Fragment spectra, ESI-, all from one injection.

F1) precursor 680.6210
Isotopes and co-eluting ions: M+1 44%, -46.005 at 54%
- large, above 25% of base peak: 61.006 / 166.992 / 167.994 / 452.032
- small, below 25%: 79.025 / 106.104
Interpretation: Best ion formula, uncertain: C42H82NO5-. This scan alone may not settle the call. Some main peaks are unassigned, so the spectrum may be mixed. Eluted at 753 s.

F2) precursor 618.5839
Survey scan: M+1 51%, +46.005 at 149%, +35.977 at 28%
- large, above 25% of base peak: 214.784 / 235.206 / 321.315 / 364.358 [C24H46NO-]
- small, below 25%: 60.998 / 214.809 / 261.223 [C18H29O-] / 302.195 / 338.343 [C22H44NO-] / 339.328 [C22H43O2-] / 362.342 / 380.357 / 452.799 / 618.584 [C40H76NO3- precursor]
Interpretation: C40H76NO3-; most likely C40H77NO3 as [M-H]-. No structure assigned. This scan alone may not settle the call. Eluted at 718 s.

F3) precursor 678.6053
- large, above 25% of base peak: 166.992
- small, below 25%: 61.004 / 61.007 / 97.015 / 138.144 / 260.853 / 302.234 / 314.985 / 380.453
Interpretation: Best ion formula, uncertain: C42H80NO5-. Another ion of the same compound would help confirm this. Some main peaks are unassigned, so the spectrum may be mixed. The spectrum may be mixed. Eluted at 734 s.

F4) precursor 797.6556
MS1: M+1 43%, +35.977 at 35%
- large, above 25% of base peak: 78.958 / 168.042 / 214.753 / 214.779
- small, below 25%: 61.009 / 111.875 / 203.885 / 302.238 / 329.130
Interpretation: Best ion formula, uncertain: C46H90N2O6P-. Eluted at 724 s.

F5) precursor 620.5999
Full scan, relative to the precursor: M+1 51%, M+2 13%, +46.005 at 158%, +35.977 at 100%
- large, above 25% of base peak: 237.222 / 321.315 / 364.359 [C24H46NO-]
- small, below 25%: 61.006 / 263.239 [C18H31O-] / 266.250 [C17H32NO-] / 337.346 / 338.342 / 339.326 / 380.352 / 572.579 [C39H74NO- (loss of CH4O2)] / 588.568 / 590.587 / 620.595 [C40H78NO3- precursor]
Interpretation: Tentatively the lipid Cer 40:1;O2 (C40H79NO3, [M-H]-). Another ion of the same compound would help confirm this. Eluted at 753 s.

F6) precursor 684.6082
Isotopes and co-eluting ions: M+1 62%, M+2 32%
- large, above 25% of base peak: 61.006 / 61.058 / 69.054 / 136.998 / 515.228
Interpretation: Best ion formula, uncertain: C42H83ClNO3-. Another ion of the same compound would help confirm this. Some main peaks are unassigned, so the spectrum may be mixed. Eluted at 768 s.

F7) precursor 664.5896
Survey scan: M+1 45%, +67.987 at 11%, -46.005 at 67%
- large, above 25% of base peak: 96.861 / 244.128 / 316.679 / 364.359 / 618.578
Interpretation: The ion is C41H78NO5-. Eluted at 717 s.

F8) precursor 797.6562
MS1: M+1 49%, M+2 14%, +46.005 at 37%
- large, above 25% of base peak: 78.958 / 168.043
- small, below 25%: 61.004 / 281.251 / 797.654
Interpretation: Best ion formula, uncertain: C46H90N2O6P-. Eluted at 702 s.

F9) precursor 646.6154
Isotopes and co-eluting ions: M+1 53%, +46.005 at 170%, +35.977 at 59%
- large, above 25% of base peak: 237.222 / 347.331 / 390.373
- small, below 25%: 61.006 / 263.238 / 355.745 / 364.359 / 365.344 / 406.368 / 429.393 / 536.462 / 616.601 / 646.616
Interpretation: Best ion formula, uncertain: C42H80NO3-. Another ion of the same compound would help confirm this. Eluted at 738 s.

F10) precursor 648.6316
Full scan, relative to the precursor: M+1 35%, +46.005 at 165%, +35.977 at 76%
- large, above 25% of base peak: 237.222 / 392.391 [C26H50NO-]
- small, below 25%: 61.005 / 101.133 [C7H17-] / 108.148 / 109.058 / 168.974 / 263.238 [C18H31O-] / 349.349 [C24H45O-] / 366.376 [C24H48NO-] / 367.359 [C24H47O2-] / 408.385 [C26H50NO2-] / 435.020 / 648.630 [C42H82NO3- precursor]
Interpretation: Tentatively the lipid Cer 42:1;O2 (C42H83NO3, [M-H]-). Eluted at 768 s.

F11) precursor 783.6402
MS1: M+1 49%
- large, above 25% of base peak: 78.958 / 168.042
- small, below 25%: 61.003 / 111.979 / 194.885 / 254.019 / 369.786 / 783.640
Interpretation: Best ion formula, uncertain: C45H88N2O6P-. Eluted at 696 s.

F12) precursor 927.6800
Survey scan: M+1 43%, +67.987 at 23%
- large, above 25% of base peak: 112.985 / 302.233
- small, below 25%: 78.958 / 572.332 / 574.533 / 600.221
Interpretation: The ion is C49H97N2NaO10P-. Another ion of the same compound would help confirm this. Eluted at 734 s.

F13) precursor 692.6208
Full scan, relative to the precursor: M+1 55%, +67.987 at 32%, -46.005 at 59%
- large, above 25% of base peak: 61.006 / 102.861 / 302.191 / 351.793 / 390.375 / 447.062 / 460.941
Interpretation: Best ion formula, uncertain: C43H82NO5-. Some main peaks are unassigned, so the spectrum may be mixed. Eluted at 738 s.

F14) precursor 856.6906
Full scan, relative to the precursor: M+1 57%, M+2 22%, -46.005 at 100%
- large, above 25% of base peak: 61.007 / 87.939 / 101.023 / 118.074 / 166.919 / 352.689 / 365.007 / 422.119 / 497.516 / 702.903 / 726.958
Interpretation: Best ion formula, uncertain: C49H94NO10-. Some main peaks are unassigned, so the spectrum may be mixed. Eluted at 758 s.

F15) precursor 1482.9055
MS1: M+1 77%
- large, above 25% of base peak: 158.045 / 306.083 [C11H16NO9-] / 1482.912 [C73H132N3O27- precursor]
- small, below 25%: 113.024 [C3H3N3O2-•] / 164.950 / 262.094 [C10H16NO7-]
Interpretation: Tentatively CCCCCCCCCCCCCC=CC(O)C(COC1OC(CO)C(OC2OC(CO)C(OC3OC(CO)C(O)C(O)C3NC(C)=O)C(OC3(C(=O)O)CC(O)C(NC(=O)CO)C(C(O)C(O)CO)O3)C2O)C(O)C1O)NC(=O)CCCCCCCCCCCCCCCCCCCCCCC or a related isomer (C73H133N3O27, [M-H]-). This scan alone may not settle the call. Eluted at 699 s.
Chance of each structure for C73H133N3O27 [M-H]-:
CCCCCCCCCCCCCC=CC(O)C(COC1OC(CO)C(OC2OC(CO)C(OC3OC(CO)C(O)C(O)C3NC(C)=O)C(OC3(C(=O)O)CC(O)C(NC(=O)CO)C(C(O)C(O)CO)O3)C2O)C(O)C1O)NC(=O)CCCCCCCCCCCCCCCCCCCCCCC (14%)
other (86%)

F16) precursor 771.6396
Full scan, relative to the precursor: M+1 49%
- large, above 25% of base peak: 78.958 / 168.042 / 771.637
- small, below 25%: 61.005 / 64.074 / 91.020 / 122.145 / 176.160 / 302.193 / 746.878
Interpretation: Best ion formula, uncertain: C44H88N2O6P-. Eluted at 724 s.

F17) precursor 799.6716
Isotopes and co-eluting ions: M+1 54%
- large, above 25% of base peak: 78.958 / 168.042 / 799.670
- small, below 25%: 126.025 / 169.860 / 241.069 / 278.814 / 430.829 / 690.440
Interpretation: Best ion formula, uncertain: C46H92N2O6P-. Eluted at 750 s.

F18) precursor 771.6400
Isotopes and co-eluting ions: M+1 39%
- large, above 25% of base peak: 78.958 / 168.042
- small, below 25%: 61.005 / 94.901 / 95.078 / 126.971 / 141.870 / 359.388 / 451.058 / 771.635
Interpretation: Best ion formula, uncertain: C44H88N2O6P-. This scan alone may not settle the call. Eluted at 735 s.

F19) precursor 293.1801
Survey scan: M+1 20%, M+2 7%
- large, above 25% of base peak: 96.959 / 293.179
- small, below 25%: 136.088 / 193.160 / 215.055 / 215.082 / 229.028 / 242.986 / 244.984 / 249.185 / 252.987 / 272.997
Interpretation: C14H29O4S-; most likely C14H30O4S as [M-H]-. No structure assigned. Eluted at 751 s.

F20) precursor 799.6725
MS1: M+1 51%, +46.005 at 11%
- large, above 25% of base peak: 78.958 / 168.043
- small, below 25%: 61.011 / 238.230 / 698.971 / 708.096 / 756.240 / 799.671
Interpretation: Best ion formula, uncertain: C46H92N2O6P-. This scan alone may not settle the call. Eluted at 761 s.

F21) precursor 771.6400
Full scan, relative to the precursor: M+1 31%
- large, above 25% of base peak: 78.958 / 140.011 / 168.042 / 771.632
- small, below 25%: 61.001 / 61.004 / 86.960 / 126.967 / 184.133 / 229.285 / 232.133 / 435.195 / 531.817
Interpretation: Best ion formula, uncertain: C44H88N2O6P-. This scan alone may not settle the call. Eluted at 749 s.

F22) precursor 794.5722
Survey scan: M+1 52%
- large, above 25% of base peak: 61.000 / 283.263 / 303.233 [C20H31O2-] / 311.295 [C20H39O2-]
- small, below 25%: 216.062 / 231.079 [C10H16O4P-] / 463.437 / 661.520
Interpretation: C45H81NO8P-; most likely C45H82NO8P as [M-H]-. No structure assigned. Likely class: Glycerophospholipids. Eluted at 694 s.

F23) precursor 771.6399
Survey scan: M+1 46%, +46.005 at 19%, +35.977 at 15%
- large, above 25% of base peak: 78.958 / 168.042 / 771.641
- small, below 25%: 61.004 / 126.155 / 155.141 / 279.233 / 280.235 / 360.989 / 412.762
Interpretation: Best ion formula, uncertain: C44H88N2O6P-. This scan alone may not settle the call. Eluted at 703 s.

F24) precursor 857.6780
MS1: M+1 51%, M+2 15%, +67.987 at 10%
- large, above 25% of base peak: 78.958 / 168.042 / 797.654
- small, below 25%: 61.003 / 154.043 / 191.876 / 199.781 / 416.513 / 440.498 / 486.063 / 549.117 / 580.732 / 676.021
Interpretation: The ion is C48H94N2O8P-. This scan alone may not settle the call. Eluted at 699 s.

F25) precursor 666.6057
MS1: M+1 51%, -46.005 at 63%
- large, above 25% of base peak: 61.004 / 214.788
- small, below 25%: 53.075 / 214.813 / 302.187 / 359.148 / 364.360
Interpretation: Best ion formula, uncertain: C41H80NO5-. Some main peaks are unassigned, so the spectrum may be mixed. Eluted at 753 s.

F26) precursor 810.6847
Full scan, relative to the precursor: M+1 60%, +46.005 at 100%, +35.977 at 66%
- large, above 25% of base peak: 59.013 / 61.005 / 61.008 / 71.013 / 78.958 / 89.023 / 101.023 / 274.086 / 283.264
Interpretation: Best ion formula, uncertain: C48H92NO8-. This scan alone may not settle the call. Eluted at 758 s.

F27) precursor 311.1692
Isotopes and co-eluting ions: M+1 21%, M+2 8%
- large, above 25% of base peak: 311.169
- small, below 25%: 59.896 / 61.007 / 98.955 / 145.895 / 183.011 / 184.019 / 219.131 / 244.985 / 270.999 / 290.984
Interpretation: C17H27O3S-; most likely C17H28O3S as [M-H]-. No structure assigned. Eluted at 765 s.

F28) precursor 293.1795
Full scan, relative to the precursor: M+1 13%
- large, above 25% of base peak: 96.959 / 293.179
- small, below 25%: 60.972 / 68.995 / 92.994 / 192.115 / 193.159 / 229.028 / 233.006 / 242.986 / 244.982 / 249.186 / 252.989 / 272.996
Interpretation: C14H29O4S-; most likely C14H30O4S as [M-H]-. No structure assigned. Eluted at 735 s.

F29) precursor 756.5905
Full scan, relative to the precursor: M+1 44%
- large, above 25% of base peak: 61.005 / 279.233 [C18H31O2-]
- small, below 25%: 83.089 / 98.005 / 190.155 / 249.728 / 277.957 / 334.119 [C14H23O7P-•] / 649.782
Interpretation: Probably PE O-38:2, C43H84NO7P, as [M-H]-. Eluted at 715 s.

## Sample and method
Organism: Mus musculus
Acquired on: Thermo Q Exactive HF-X Orbitrap
Genotype: wild type
Material: liver
Strain: C57BL/6J
Extract: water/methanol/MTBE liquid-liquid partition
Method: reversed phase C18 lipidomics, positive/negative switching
Sample metadata: chromatography: Reversed phase; Acquity BEH C18 (100 x 2.1mm, 1.7um)
Dataset: p53 K316P mutation results in increased liver triglyceride levels and increased rates of de novo lipogenesis.
